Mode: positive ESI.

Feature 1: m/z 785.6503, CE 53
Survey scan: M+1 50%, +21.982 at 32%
56.0500, 91 = C3H6N+ / 58.0656, 62 = C3H8N+ / 59.0733, 13 / 60.0812, 216 = C3H10N+ / 70.0654, 19 / 71.0732, 606 / 72.0764, 15 / 86.0967, 872 = C5H12N+ / 87.0998, 29 / 98.9845, 1000 = H4O4P+ / 100.9888, 11 / 104.1072, 83 = C5H14NO+ / 116.9949, 21 / 125.0002, 524 = C2H6O4P+ / 140.0114, 13 / 184.0739, 417 = C5H15NO4P+ / 185.0779, 15
Call: Likely the lipid SM 40:2;O2 (C45H90N2O6P, [M]+). Confidence 0.88. RT = 8.8 min

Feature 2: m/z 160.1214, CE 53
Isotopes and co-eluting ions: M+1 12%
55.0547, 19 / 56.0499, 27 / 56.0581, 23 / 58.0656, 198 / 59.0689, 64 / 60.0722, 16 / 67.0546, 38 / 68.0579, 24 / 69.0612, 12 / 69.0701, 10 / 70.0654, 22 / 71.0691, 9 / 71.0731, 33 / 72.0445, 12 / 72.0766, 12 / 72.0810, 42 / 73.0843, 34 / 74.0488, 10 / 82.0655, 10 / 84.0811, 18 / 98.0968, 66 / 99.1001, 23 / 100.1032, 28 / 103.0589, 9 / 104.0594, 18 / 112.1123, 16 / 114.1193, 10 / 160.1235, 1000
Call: No annotation. RT = 9.8 min

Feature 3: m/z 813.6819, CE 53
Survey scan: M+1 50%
58.0656, 51 = C3H8N+ / 59.0734, 14 / 60.0812, 199 = C3H10N+ / 70.0655, 21 / 71.0733, 575 / 72.0765, 13 / 86.0967, 834 = C5H12N+ / 87.0998, 20 / 98.9845, 1000 = H4O4P+ / 104.1073, 82 = C5H14NO+ / 116.9955, 16 / 125.0003, 514 = C2H6O4P+ / 140.0114, 11 / 184.0739, 393 = C5H15NO4P+
Call: Lipid SM 42:2;O2 (C47H93N2O6P, [M+H]+); chains and positions are not fixed. This scan alone may not settle the call. Confidence 0.93. RT = 9.0 min

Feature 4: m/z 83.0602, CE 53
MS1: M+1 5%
56.0500, 1000 = C3H6N+ loss of HCN / 65.0487, 179 / 68.0499, 185 / 74.0966, 217
Call: Likely formula C4H6N2 ([M+H]+, ion C4H7N2+). Confidence 0.77. RT = 9.9 min.
Possible structures for C4H6N2 [M+H]+ (probability): Fomepizole, Cc1cn[nH]c1 (0.33); 4-methylimidazole, Cc1cnc[nH]1 (0.19); 1-methylazet-2-imine, CN1C=CC1=N (0.08); 1-Methylimidazole, Cn1ccnc1 (0.08); something else (0.32)

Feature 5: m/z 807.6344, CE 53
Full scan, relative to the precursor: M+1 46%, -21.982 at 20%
58.0656, 46 = C3H8N+ / 59.0733, 10 / 60.0812, 195 = C3H10N+ / 61.0844, 14 / 70.0657, 16 / 71.0732, 564 / 72.0765, 54 / 86.0967, 728 = C5H12N+ / 87.0942, 15 / 87.1000, 81 / 91.9500, 32 / 98.9845, 1000 / 104.1073, 89 = C5H14NO+ / 116.9951, 25 / 125.0003, 489 / 126.0039, 22 / 140.0112, 19 / 184.0739, 280 / 185.0784, 27
Call: Ion formula probably C45H89N2NaO6P+. This ion alone may not settle the call. Confidence 0.87. RT = 8.8 min

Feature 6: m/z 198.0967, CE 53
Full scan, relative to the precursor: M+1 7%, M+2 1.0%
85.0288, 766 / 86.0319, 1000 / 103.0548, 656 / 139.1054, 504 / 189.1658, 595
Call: Ion formula probably C6H16NO6+. Much of the strong signal is not assigned to this ion. RT = 9.6 min

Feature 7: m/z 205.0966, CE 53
57.0340, 70 = C3H5O+ / 58.0374, 32 / 58.0655, 27 / 59.0689, 21 / 60.0812, 112 / 61.0846, 48 / 84.0810, 21 / 85.0287, 1000 = C4H5O2+ / 85.0844, 29 / 86.0320, 713 / 91.0545, 119 = C7H7+ / 91.9520, 21 / 115.0545, 113 = C9H7+ loss of C2H6N2O2 / 117.0577, 76 / 117.0705, 12 / 118.0655, 211 = C8H8N+ from *c1c[nH]c2ccccc12 / 130.0656, 44 = C9H8N+ indolylmethyl (quinolinium) / 132.0814, 28 / 142.0656, 24 / 143.0733, 71 / 144.0811, 45 = C10H10N+ loss of CH3NO2 / 144.1021, 10 / 145.0498, 24 / 145.1059, 29 / 146.0614, 159 = C9H8NO+ loss of C2H5NO / 159.0922, 18 / 170.0606, 17 / 188.0711, 153 = C11H10NO2+ loss of NH3
Call: Likely Tryptophan, NC(Cc1c[nH]c2ccccc12)C(=O)O (C11H12N2O2, [M+H]+). Confidence 0.84. The spectrum may be mixed. RT = 8.8 min.
Possible structures for C11H12N2O2 [M+H]+ (probability): Tryptophan, NC(Cc1c[nH]c2ccccc12)C(=O)O (0.84); something else (0.16)

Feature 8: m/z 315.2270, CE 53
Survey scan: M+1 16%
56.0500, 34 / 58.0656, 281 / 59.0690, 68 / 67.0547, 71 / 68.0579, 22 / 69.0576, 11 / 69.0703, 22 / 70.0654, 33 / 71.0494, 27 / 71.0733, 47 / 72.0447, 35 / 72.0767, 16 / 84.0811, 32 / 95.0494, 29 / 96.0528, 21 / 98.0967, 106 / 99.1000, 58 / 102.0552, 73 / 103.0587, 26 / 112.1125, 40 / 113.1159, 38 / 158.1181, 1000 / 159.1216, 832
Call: The ion at 158.1181 would be the monomer if this is a proton-bound dimer. RT = 9.8 min

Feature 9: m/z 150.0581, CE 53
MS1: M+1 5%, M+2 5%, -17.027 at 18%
56.0500, 737 = C3H6N+ loss of C2H6O2S / 57.0473, 103 / 57.0533, 734 / 61.0111, 1000 = C2H5S+ loss of C3H7NO2 / 62.0105, 232 / 62.0144, 468 / 63.0068, 34 / 74.0241, 79 = C2H4NO2+ loss of C3H8S / 74.0602, 28 / 75.0273, 55 = C3H7S+ loss of C2H5NO2 / 75.0637, 36 / 88.0301, 69 / 99.9007, 20 / 102.0553, 61 = C4H8NO2+ loss of CH4S / 103.0587, 113 / 104.0533, 97 = C4H10NS+ loss of CH2O2 / 105.0569, 294 / 133.0319, 21 / 134.0358, 322
Call: Likely Methionine, CSCCC(N)C(=O)O (C5H11NO2S, [M+H]+). Confidence 0.85. RT = 9.2 min.
Possible structures for C5H11NO2S [M+H]+ (probability): Methionine, CSCCC(N)C(=O)O (0.85); something else (0.15)

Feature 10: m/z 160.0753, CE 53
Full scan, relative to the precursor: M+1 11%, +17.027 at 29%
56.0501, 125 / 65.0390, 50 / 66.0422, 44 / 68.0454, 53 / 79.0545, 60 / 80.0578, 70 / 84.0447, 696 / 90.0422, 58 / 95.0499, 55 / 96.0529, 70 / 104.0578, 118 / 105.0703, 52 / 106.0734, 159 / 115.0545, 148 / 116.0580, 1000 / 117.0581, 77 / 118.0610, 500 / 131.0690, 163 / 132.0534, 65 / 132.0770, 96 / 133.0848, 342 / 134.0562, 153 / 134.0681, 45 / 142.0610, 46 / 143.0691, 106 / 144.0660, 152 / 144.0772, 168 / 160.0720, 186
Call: Ion formula probably C10H10NO+. This scan alone may not settle the call. Much of the strong signal is not assigned to this ion. RT = 9.5 min

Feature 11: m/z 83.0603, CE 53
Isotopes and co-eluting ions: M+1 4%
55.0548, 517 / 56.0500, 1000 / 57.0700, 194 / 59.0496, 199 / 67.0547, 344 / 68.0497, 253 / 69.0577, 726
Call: Likely formula C4H6N2 ([M+H]+, ion C4H7N2+). RT = 9.2 min

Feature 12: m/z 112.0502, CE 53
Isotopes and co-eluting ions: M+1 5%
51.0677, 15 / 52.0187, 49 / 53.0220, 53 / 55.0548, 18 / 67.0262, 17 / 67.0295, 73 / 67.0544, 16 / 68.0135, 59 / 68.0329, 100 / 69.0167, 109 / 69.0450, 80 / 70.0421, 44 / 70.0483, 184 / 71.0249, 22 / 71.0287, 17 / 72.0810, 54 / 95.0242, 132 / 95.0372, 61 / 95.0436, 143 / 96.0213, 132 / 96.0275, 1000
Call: Likely formula C4H5N3O ([M+H]+, ion C4H6N3O+). Much of the strong signal is not assigned to this ion. RT = 9.5 min

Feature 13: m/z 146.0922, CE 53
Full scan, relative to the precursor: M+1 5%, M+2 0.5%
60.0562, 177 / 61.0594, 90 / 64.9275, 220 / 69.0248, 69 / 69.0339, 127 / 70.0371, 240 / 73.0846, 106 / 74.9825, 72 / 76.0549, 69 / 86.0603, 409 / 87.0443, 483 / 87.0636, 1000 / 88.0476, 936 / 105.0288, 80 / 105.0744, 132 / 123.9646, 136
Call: Likely formula C5H11N3O2 ([M+H]+, ion C5H12N3O2+). Much of the strong signal is not assigned to this ion. RT = 9.4 min

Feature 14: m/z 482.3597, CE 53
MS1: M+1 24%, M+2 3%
56.0500, 224 = C3H6N+ / 57.0338, 16 / 57.0531, 30 / 57.0704, 58 = C4H9+ / 58.0656, 151 = C3H8N+ / 58.0735, 19 / 59.0688, 29 / 59.0733, 45 / 60.0812, 710 = C3H10N+ / 61.0846, 95 / 61.0875, 14 / 70.0653, 32 / 71.0732, 853 / 72.0766, 163 / 86.0967, 1000 = C5H12N+ / 87.1000, 261 / 98.9845, 959 = H4O4P+ / 104.1073, 883 = C5H14NO+ / 105.1106, 212 / 116.9954, 18 / 125.0002, 515 = C2H6O4P+ / 126.0034, 48 / 140.0116, 18 / 184.0738, 292 = C5H15NO4P+ / 185.0774, 70 / 465.3235, 14
Call: Likely formula C24H52NO6P ([M+H]+, ion C24H53NO6P+). Confidence 0.82. RT = 9.4 min

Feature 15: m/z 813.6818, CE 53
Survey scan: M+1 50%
58.0656, 49 = C3H8N+ / 59.0734, 15 / 60.0812, 221 = C3H10N+ / 61.0846, 11 / 70.0655, 16 / 71.0733, 597 / 72.0765, 43 / 86.0967, 844 = C5H12N+ / 87.1000, 69 / 98.9845, 1000 = H4O4P+ / 100.9887, 23 / 104.1073, 90 = C5H14NO+ / 116.9949, 20 / 125.0002, 549 = C2H6O4P+ / 126.0037, 20 / 127.0043, 14 / 140.0111, 12 / 184.0739, 375 = C5H15NO4P+ / 185.0776, 41
Call: Lipid SM 42:2;O2 (C47H93N2O6P, [M+H]+); chains and positions are not fixed. This scan alone may not settle the call. Confidence 0.93. RT = 8.8 min

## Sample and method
Organism: Rattus norvegicus
Mass spectrometer: Thermo Q Exactive Orbitrap
Health: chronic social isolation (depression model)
Time: 3 weeks treatment
Treatment: fluoxetine
Dose: 15 mg/kg/day
Material: serum
This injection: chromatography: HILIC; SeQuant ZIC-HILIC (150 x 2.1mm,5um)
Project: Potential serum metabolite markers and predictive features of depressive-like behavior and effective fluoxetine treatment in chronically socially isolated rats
